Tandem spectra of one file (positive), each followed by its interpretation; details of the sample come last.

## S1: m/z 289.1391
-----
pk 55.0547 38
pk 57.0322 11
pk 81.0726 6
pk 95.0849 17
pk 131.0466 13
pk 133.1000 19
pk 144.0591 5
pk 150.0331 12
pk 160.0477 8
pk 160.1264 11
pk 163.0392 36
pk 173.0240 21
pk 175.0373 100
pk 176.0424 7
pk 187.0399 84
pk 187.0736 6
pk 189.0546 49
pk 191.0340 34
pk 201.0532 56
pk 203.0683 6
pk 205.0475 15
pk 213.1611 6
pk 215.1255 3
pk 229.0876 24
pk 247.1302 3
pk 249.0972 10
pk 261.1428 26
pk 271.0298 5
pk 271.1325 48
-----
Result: Low-mass fragments fit 95.0849 C7H11+, 55.0547 C4H7+. tR 449 s.

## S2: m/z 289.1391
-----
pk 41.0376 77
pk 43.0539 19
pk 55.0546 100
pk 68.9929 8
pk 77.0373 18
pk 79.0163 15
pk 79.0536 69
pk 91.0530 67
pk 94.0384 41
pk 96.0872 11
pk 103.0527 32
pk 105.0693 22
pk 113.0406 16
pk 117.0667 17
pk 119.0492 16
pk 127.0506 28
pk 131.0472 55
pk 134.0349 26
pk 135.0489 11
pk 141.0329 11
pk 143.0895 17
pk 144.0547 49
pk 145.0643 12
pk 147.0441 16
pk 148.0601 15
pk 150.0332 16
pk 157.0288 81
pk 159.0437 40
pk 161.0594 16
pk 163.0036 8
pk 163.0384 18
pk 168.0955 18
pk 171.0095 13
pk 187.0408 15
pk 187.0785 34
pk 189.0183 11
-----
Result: Low-mass fragments fit 144.0547 C8H6N3+, 105.0693 C8H9+, 79.0536 C6H7+, 55.0546 C4H7+, 43.0539 C3H7+, 41.0376 C3H5+. tR 449 s.

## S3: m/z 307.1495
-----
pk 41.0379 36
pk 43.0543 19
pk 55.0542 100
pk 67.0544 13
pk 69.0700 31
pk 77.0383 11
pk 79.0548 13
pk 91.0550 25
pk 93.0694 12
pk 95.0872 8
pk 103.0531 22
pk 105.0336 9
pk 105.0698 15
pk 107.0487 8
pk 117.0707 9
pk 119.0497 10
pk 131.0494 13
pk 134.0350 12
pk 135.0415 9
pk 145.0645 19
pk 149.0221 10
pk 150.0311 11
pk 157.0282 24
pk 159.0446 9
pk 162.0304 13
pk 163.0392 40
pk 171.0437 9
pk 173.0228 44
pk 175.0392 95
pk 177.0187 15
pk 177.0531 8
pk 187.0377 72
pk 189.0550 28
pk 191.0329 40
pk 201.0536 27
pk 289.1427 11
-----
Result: Low-mass fragments fit 117.0707 C9H9+, 105.0698 C8H9+, 93.0694 C7H9+, 91.0550 C7H7+, 79.0548 C6H7+, 77.0383 C6H5+, 69.0700 C5H9+, 67.0544 C5H7+, 55.0542 C4H7+, 43.0543 C3H7+, 41.0379 C3H5+. tR 451 s.

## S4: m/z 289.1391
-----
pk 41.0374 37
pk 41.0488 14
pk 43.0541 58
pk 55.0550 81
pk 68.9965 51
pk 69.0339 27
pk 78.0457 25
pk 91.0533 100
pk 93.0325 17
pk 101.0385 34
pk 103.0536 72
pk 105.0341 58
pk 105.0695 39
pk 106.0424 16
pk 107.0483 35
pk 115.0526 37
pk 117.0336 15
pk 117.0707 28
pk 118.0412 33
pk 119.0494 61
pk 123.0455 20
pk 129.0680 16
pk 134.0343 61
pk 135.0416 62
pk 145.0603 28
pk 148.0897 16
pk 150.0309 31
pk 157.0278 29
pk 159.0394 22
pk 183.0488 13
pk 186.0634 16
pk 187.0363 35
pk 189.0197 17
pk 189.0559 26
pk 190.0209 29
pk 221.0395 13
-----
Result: Low-mass fragments fit 145.0603 C5H9N2O3+, 117.0707 C9H9+, 105.0695 C8H9+, 103.0536 C8H7+, 69.0339 C4H5O+, 55.0550 C4H7+, 43.0541 C3H7+. tR 451 s.

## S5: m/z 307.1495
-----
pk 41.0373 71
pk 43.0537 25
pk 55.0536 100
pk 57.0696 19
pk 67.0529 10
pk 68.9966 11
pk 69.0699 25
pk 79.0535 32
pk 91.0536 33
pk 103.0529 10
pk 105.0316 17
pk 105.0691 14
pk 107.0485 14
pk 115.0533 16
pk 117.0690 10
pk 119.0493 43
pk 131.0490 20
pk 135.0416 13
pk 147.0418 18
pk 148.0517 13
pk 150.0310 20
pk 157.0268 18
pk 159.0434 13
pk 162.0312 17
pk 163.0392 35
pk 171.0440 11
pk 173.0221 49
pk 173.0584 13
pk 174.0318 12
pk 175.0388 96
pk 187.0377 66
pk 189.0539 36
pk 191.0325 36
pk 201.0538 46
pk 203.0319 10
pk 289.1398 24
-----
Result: Neutral losses: H2O to 289.1398. Low-mass fragments fit 117.0690 C9H9+, 115.0533 C9H7+, 105.0691 C8H9+, 91.0536 C7H7+, 79.0535 C6H7+, 69.0699 C5H9+, 57.0696 C4H9+, 55.0536 C4H7+, 43.0537 C3H7+. tR 453 s.

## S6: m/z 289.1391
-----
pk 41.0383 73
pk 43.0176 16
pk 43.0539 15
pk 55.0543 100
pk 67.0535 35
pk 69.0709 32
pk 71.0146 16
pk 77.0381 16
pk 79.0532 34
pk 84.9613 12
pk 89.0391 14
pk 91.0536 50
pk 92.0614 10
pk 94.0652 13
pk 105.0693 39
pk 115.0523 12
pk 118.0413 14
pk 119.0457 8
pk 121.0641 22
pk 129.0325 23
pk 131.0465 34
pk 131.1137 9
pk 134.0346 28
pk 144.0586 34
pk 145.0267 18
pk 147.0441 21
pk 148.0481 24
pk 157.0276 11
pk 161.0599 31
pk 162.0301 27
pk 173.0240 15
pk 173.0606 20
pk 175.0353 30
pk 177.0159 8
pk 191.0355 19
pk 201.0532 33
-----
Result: Low-mass fragments fit 105.0693 C8H9+, 94.0652 C6H8N+, 91.0536 C7H7+, 89.0391 C7H5+, 77.0381 C6H5+, 67.0535 C5H7+, 55.0543 C4H7+, 43.0539 C3H7+, 43.0176 C2H3O+, 41.0383 C3H5+. Formula candidates: C12H21N2O6+ (72% of fragment height). tR 453 s.

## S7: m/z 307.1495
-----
pk 41.0375 20 = C3H5+
pk 43.0538 24 = C3H7+
pk 55.0540 69 = C4H7+
pk 57.0696 17 = C4H9+
pk 67.0531 18 = C5H7+
pk 69.0688 40 = C5H9+
pk 91.0536 33 = C7H7+
pk 95.0838 12
pk 103.0525 17
pk 105.0337 11 = C7H5O+
pk 107.0490 9 = C7H7O+
pk 115.0532 16 = C9H7+
pk 117.0685 20
pk 119.0495 24 = C8H7O+
pk 119.0835 9
pk 131.0496 24 = C9H7O+
pk 135.0429 13 = C8H7O2+
pk 145.0652 13 = C10H9O+
pk 147.0439 16 = C9H7O2+
pk 148.0514 10
pk 149.0224 11 = C8H5O3+
pk 150.0306 19 = C8H6O3+•
pk 157.0277 25
pk 159.0435 18 = C10H7O2+
pk 160.0516 16 = C10H8O2+•
pk 163.0390 53 = C9H7O3+
pk 171.0431 13
pk 173.0231 37
pk 174.0301 19
pk 175.0378 100
pk 187.0379 63
pk 189.0537 33
pk 191.0329 54
pk 201.0538 60
pk 261.1479 13
pk 289.1471 12
-----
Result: Tentative composition C15H24NaO5+. This spectrum alone may not be enough to confirm it. tR 454 s.

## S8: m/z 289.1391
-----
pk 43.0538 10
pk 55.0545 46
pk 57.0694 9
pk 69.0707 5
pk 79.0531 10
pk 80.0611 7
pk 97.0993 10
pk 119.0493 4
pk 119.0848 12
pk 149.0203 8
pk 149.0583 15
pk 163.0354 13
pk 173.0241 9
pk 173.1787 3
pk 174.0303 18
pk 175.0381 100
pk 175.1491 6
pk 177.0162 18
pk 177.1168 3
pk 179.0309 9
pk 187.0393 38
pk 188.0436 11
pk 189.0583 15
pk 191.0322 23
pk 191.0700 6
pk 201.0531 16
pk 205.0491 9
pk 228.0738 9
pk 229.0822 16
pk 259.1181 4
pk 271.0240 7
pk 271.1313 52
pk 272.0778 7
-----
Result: Low-mass fragments fit 119.0848 C9H11+, 57.0694 C4H9+, 55.0545 C4H7+, 43.0538 C3H7+. tR 454 s.

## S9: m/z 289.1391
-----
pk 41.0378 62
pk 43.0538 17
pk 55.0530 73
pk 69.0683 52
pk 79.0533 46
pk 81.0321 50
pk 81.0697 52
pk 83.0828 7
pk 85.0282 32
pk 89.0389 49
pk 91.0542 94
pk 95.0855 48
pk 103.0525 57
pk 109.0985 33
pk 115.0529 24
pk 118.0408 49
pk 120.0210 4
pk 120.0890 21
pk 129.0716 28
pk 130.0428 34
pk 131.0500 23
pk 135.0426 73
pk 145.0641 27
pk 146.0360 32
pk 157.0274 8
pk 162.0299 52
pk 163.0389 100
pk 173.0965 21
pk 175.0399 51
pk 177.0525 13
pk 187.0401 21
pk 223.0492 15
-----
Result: Low-mass fragments fit 95.0855 C7H11+, 91.0542 C7H7+, 89.0389 C7H5+, 85.0282 C4H5O2+, 81.0697 C6H9+, 43.0538 C3H7+, 41.0378 C3H5+. tR 455 s.

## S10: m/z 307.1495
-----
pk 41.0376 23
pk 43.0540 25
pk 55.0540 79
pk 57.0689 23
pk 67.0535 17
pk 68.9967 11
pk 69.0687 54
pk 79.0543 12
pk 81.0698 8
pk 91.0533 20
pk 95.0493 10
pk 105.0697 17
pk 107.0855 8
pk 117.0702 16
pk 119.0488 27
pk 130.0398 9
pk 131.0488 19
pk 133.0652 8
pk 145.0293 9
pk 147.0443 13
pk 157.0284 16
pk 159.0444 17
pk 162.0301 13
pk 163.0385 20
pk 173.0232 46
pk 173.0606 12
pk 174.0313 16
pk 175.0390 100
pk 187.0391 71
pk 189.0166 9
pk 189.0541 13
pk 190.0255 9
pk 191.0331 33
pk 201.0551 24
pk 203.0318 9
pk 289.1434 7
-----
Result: Low-mass fragments fit 117.0702 C9H9+, 107.0855 C8H11+, 105.0697 C8H9+, 95.0493 C6H7O+, 91.0533 C7H7+, 81.0698 C6H9+, 79.0543 C6H7+, 69.0687 C5H9+, 67.0535 C5H7+, 57.0689 C4H9+, 55.0540 C4H7+, 43.0540 C3H7+, 41.0376 C3H5+. tR 456 s.

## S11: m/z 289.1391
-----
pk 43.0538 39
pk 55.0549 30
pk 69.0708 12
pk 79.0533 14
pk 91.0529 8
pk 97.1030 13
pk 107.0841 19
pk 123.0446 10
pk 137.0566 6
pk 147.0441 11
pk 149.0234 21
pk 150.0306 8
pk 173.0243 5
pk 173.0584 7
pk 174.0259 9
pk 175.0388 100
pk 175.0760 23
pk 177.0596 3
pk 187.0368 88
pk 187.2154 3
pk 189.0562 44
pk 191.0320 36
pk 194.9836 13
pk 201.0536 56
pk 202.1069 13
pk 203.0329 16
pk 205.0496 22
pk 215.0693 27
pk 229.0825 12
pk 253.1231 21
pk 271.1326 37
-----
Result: Low-mass fragments fit 123.0446 C7H7O2+, 69.0708 C5H9+, 55.0549 C4H7+, 43.0538 C3H7+. tR 456 s.

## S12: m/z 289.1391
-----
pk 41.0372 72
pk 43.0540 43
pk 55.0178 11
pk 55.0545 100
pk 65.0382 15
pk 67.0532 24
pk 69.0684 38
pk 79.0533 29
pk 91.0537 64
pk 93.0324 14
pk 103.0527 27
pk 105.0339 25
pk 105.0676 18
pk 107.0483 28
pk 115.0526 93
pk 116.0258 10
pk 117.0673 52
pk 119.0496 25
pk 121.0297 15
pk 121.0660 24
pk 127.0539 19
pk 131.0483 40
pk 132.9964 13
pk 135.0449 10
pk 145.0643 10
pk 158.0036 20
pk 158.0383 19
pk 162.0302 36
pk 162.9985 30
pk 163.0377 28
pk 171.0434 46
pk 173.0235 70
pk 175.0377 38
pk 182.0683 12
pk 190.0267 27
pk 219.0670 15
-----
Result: Low-mass fragments fit 91.0537 C7H7+, 65.0382 C5H5+, 55.0545 C4H7+, 55.0178 C3H3O+, 43.0540 C3H7+. tR 456 s.

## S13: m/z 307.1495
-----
pk 41.0375 27 = C3H5+
pk 43.0538 19 = C3H7+
pk 55.0538 93 = C4H7+
pk 57.0686 11
pk 67.0531 11 = C5H7+
pk 68.9965 28 = C3HO2+
pk 69.0699 57 = C5H9+
pk 77.0381 12 = C6H5+
pk 91.0534 42 = C7H7+
pk 105.0695 12 = C8H9+
pk 107.0493 11 = C7H7O+
pk 109.1002 11 = C8H13+
pk 117.0701 14 = C9H9+
pk 119.0492 41 = C8H7O+
pk 131.0483 23 = C9H7O+
pk 135.0446 12 = C8H7O2+
pk 145.0648 13 = C10H9O+
pk 146.0360 12 = C9H6O2+•
pk 147.0441 10 = C9H7O2+
pk 148.0515 15 = C9H8O2+•
pk 150.0311 14 = C8H6O3+•
pk 157.0275 20
pk 159.0431 11 = C10H7O2+
pk 162.0307 23
pk 163.0391 44 = C9H7O3+
pk 171.0438 14
pk 173.0237 33
pk 173.0608 19
pk 174.0318 15
pk 175.0391 100
pk 187.0396 62
pk 189.0545 20
pk 190.0249 11
pk 191.0325 43
pk 201.0542 21
pk 289.1437 20
-----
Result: Tentative composition C15H24NaO5+. This spectrum alone may not be enough to confirm it. tR 458 s.

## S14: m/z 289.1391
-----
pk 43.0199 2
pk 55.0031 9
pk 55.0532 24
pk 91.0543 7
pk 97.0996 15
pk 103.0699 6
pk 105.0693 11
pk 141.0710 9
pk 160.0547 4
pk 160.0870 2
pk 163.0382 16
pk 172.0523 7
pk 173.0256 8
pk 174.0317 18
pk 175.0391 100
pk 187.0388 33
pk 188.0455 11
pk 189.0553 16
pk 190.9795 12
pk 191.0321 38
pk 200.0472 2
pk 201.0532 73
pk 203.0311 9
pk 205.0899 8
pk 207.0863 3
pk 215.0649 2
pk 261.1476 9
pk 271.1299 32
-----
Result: Neutral losses: H2O to 271.1299. Low-mass fragments fit 105.0693 C8H9+, 91.0543 C7H7+, 55.0532 C4H7+. tR 458 s.

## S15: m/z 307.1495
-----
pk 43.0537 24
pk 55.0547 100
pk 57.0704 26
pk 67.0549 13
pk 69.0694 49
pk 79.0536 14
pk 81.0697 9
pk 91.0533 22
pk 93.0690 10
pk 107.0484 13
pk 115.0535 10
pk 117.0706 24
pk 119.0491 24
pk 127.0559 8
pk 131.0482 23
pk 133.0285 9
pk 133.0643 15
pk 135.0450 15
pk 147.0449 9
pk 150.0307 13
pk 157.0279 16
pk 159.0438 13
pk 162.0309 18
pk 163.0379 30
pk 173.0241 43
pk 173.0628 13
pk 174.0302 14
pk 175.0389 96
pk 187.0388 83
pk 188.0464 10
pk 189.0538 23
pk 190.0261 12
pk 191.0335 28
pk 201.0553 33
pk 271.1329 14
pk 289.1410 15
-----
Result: Low-mass fragments fit 117.0706 C9H9+, 115.0535 C9H7+, 93.0690 C7H9+, 81.0697 C6H9+, 79.0536 C6H7+, 69.0694 C5H9+, 67.0549 C5H7+, 57.0704 C4H9+, 55.0547 C4H7+, 43.0537 C3H7+. tR 460 s.

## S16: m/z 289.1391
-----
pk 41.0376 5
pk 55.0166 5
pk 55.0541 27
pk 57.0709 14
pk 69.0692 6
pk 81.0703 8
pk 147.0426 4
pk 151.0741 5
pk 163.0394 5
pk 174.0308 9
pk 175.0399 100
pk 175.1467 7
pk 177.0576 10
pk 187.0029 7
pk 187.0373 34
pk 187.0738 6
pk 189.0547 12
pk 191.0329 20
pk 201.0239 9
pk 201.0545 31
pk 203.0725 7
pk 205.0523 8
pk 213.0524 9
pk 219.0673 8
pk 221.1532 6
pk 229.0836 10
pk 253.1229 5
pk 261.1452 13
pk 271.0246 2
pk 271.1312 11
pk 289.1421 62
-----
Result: Neutral losses: CO to 261.1452. Low-mass fragments fit 81.0703 C6H9+, 69.0692 C5H9+, 57.0709 C4H9+, 55.0541 C4H7+, 41.0376 C3H5+. tR 460 s.

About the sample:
Organism or sample type: Penicillium atrosanguineum
Acquired on: 6545 Q-TOF LC/MS
Preparation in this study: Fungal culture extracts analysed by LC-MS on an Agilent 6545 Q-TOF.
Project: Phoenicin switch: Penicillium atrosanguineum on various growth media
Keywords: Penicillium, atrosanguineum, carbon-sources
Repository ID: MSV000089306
